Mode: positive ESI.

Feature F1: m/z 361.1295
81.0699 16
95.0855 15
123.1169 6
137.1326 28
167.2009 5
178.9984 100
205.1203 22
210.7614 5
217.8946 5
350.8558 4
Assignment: Low-mass fragments fit 137.1326 C10H17+, 123.1169 C9H15+, 95.0855 C7H11+, 81.0699 C6H9+. Formula: undetermined. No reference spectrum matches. Observed at 191 s.

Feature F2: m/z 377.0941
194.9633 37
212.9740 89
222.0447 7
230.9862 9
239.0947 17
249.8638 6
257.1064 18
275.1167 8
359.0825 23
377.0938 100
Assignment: Neutral losses: H2O to 359.0825. Formula: undetermined. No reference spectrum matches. Observed at 203 s.

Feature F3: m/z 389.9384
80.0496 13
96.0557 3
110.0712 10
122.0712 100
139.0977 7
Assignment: Low-mass fragments fit 139.0977 C6H11N4+, 122.0712 C6H8N3+, 110.0712 C5H8N3+, 80.0496 C5H6N+. Formula: undetermined. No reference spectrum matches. Observed at 204 s.

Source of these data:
Source given for the study: environmental samples
Acquired on: Q Exactive
Preparation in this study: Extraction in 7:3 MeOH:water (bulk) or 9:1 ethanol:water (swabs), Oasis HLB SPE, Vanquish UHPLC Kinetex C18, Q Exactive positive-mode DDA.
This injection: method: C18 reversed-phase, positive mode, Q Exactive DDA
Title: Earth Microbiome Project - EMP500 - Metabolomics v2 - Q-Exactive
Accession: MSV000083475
